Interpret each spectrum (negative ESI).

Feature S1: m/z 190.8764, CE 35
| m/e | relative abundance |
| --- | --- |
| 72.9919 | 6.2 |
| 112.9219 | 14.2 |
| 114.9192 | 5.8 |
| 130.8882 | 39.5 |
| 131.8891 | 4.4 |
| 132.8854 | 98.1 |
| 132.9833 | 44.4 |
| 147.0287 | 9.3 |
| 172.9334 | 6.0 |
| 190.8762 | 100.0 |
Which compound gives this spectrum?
Likely inorganic or metal-containing ion. Confidence 0.80. The spectrum may be mixed. Elutes at 671 s.

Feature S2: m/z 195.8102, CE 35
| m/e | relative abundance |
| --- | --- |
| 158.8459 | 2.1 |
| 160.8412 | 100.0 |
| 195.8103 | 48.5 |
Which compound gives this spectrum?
Likely inorganic or metal-containing ion. Confidence 0.80. Elutes at 671 s.

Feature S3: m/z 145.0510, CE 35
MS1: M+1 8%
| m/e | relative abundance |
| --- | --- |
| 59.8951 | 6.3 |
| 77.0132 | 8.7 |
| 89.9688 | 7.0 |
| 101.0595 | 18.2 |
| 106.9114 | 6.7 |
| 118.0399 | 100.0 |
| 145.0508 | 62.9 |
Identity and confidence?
Ion formula probably C6H9O4-. This scan alone may not settle the call. Elutes at 672 s.

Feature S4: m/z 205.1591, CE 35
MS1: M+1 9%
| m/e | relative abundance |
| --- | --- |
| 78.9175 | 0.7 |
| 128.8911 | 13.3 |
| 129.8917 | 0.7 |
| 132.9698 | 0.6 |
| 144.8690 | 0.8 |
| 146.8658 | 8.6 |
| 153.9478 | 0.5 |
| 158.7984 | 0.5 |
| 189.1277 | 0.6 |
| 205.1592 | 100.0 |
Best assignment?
Likely inorganic or metal-containing ion. Confidence 0.80. Elutes at 674 s.

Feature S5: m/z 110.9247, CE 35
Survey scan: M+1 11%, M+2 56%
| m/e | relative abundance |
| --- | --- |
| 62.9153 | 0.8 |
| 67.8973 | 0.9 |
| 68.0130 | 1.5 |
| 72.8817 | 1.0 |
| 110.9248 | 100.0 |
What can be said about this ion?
Likely inorganic or metal-containing ion. Confidence 0.65. Elutes at 674 s.

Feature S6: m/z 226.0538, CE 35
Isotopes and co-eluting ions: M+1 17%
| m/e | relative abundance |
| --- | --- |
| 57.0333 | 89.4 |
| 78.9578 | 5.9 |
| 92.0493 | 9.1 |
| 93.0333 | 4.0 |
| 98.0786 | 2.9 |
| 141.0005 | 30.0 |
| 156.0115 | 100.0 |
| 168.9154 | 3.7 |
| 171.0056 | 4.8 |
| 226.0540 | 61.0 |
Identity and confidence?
The ion is C10H12NO3S-. This scan alone may not settle the call. Elutes at 676 s.

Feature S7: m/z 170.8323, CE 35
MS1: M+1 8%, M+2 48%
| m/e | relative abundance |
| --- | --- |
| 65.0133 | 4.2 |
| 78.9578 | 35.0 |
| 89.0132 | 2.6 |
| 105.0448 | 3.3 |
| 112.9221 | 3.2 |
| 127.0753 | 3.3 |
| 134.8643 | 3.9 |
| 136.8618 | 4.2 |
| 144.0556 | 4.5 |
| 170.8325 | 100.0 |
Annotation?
Likely inorganic or metal-containing ion. Confidence 0.80. Elutes at 677 s.

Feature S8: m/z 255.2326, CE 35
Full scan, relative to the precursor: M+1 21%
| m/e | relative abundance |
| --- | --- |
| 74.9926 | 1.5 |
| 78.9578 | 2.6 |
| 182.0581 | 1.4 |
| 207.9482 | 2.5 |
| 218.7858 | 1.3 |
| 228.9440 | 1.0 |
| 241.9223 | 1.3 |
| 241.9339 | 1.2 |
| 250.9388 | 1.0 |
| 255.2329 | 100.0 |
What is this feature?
Likely formula C16H32O2 ([M-H]-, ion C16H31O2-). Elutes at 684 s.

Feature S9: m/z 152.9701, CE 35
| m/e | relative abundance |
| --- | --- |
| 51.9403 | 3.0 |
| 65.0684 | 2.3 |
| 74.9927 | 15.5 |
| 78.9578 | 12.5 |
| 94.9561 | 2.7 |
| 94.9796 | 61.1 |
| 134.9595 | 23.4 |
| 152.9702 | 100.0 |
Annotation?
Likely inorganic or metal-containing ion. Confidence 0.80. Elutes at 684 s.

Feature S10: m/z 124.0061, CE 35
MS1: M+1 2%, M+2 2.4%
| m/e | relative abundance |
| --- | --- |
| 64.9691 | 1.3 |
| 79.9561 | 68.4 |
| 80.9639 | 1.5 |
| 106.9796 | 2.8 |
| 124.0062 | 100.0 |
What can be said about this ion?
Likely inorganic or metal-containing ion. Confidence 0.80. Elutes at 686 s.

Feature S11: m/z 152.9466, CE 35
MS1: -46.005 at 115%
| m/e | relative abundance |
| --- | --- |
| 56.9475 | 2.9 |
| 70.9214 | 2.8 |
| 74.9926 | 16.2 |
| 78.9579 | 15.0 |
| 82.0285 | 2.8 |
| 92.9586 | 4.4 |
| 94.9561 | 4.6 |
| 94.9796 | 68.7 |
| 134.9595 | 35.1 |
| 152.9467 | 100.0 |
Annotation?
Likely inorganic or metal-containing ion. Confidence 0.80. Elutes at 687 s.

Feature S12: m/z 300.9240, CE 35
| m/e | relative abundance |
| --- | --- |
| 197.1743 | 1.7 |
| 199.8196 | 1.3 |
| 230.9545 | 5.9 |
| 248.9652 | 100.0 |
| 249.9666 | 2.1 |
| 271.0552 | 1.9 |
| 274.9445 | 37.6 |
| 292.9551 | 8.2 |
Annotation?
Likely inorganic or metal-containing ion. Confidence 0.80. Elutes at 688 s.

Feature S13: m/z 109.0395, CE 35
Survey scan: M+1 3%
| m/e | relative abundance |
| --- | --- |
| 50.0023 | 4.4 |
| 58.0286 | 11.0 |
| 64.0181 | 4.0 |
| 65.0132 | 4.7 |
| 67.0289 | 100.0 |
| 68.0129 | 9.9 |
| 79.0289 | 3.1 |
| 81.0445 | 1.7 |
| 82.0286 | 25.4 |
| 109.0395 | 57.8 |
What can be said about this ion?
Neutral losses: HCN to 82.0286, C2H2O to 67.0289. No confident formula. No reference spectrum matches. Elutes at 689 s.

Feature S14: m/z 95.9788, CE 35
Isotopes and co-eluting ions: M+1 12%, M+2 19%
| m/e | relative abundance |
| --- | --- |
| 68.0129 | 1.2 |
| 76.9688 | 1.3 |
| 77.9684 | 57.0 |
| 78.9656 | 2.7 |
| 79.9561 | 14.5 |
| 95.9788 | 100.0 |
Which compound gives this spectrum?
Likely inorganic or metal-containing ion. Confidence 0.80. Elutes at 689 s.

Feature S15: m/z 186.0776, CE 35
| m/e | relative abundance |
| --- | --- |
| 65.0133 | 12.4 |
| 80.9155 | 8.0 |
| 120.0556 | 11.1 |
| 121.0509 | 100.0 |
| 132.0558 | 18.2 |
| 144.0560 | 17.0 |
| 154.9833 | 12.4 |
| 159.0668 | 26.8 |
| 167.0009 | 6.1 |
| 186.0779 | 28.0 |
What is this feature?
The ion is C9H8N5-. This scan alone may not settle the call. Elutes at 690 s.

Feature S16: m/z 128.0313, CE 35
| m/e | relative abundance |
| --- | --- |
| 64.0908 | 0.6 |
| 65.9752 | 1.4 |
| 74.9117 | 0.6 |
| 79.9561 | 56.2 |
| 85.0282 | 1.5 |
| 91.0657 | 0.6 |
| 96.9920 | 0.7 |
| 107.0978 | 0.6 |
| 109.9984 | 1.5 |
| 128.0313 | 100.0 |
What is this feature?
Likely inorganic or metal-containing ion. Confidence 0.80. Elutes at 693 s.

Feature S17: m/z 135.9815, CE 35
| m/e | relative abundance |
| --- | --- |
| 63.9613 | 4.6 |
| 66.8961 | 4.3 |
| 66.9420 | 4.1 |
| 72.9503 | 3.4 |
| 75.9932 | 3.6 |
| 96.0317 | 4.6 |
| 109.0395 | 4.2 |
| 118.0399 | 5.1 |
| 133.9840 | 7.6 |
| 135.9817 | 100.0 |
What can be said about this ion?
Likely inorganic or metal-containing ion. Confidence 0.65. The spectrum may be mixed. Elutes at 693 s.

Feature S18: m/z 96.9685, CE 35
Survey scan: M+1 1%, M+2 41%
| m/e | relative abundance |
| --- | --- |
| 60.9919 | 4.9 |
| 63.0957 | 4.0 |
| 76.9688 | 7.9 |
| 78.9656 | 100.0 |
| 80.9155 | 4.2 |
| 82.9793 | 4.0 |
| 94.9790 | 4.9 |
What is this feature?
Likely inorganic or metal-containing ion. Confidence 0.80. Elutes at 694 s.

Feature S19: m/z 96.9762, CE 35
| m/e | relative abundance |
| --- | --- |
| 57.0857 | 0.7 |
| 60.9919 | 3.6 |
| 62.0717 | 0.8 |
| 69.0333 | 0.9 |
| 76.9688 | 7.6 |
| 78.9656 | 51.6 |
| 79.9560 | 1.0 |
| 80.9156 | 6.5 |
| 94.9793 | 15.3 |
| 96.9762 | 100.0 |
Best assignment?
Likely inorganic or metal-containing ion. Confidence 0.80. The spectrum may be mixed. Elutes at 695 s.

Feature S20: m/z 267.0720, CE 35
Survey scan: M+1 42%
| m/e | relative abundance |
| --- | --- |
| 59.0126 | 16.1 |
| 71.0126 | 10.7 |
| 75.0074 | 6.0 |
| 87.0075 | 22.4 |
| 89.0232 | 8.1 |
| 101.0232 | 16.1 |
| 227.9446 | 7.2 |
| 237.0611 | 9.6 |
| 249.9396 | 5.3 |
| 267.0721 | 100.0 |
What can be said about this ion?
Neutral losses: CH2O to 237.0611. No confident formula. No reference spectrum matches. Elutes at 696 s.

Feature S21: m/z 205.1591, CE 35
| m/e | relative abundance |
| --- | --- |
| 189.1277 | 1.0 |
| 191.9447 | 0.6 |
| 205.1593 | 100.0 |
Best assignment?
Ion formula probably C14H21O-. This scan alone may not settle the call. Elutes at 697 s.

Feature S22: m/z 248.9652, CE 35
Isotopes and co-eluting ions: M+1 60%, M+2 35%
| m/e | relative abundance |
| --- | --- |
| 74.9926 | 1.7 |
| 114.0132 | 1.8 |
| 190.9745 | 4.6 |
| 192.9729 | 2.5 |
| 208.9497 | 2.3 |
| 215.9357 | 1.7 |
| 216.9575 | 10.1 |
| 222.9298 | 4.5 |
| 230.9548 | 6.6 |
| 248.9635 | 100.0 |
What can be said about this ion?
Likely inorganic or metal-containing ion. Confidence 0.80. Elutes at 700 s.

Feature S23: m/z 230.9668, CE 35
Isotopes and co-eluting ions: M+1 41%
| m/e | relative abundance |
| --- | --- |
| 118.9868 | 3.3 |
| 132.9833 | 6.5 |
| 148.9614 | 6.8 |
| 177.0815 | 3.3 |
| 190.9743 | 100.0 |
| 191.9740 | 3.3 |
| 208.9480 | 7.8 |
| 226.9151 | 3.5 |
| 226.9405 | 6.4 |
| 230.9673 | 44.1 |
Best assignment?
Likely inorganic or metal-containing ion. Confidence 0.80. Elutes at 701 s.

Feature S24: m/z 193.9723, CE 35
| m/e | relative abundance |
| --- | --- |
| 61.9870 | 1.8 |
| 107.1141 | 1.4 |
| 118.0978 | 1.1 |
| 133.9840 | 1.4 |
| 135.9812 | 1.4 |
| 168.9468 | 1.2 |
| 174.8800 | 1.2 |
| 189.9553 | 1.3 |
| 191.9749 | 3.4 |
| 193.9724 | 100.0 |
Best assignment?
Likely inorganic or metal-containing ion. Confidence 0.65. Elutes at 703 s.

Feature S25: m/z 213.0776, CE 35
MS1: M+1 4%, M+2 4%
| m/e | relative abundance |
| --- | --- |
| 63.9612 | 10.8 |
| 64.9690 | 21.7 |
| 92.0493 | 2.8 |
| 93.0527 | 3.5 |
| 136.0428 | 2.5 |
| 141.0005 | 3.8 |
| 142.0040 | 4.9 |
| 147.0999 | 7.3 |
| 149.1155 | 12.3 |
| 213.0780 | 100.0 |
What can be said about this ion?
No confident formula. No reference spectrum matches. Elutes at 703 s.

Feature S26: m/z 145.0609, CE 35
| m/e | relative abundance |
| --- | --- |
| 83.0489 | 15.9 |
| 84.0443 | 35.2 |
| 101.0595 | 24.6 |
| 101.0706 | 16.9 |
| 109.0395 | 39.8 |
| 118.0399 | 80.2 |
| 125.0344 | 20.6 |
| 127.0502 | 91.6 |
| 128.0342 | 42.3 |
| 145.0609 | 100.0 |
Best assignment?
Neutral losses: NH3 to 128.0342, H2O to 127.0502, 2 H2O to 109.0395, CO2 to 101.0706. No confident formula. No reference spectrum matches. Elutes at 707 s.

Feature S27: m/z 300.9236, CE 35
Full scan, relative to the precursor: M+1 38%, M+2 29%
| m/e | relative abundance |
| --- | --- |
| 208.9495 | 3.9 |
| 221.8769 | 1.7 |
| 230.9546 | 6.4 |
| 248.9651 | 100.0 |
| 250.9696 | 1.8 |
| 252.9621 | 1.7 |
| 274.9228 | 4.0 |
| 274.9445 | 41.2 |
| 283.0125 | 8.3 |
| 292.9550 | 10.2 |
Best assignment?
Likely inorganic or metal-containing ion. Confidence 0.80. Elutes at 708 s.

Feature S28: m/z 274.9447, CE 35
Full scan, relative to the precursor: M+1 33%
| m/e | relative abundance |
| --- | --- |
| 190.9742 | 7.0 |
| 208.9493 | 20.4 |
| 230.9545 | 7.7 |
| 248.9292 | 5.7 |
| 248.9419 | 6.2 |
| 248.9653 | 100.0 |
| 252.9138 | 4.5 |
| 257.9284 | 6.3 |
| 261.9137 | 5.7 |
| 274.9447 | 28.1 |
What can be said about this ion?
Likely inorganic or metal-containing ion. Confidence 0.80. Elutes at 710 s.

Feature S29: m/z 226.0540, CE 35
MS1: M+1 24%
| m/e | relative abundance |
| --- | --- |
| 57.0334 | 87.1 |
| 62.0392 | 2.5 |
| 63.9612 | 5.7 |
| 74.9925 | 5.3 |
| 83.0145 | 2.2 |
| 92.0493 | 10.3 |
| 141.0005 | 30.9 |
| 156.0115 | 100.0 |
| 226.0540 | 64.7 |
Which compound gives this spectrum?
The ion is C10H12NO3S-. Elutes at 712 s.

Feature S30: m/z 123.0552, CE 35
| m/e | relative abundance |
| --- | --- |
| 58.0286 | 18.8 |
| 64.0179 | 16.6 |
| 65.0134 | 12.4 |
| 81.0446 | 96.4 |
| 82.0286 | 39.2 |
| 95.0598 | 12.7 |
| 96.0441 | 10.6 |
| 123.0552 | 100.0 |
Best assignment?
Neutral losses: HCN to 96.0441, CO to 95.0598, C2H2O to 81.0446. No confident formula. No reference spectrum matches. Elutes at 715 s.

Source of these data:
Instrument: Q Exactive
Latitude and longitude as deposited: 48.15 N, 123.01 W
Dose: 90 nM
Setting: Puget Sound seawater, 8 m depth, summer
Material: marine particulate matter on filter
Method: HILIC negative mode DDA
Treatment: 13C7,15N-labelled homarine
Time: 0 hours
Title: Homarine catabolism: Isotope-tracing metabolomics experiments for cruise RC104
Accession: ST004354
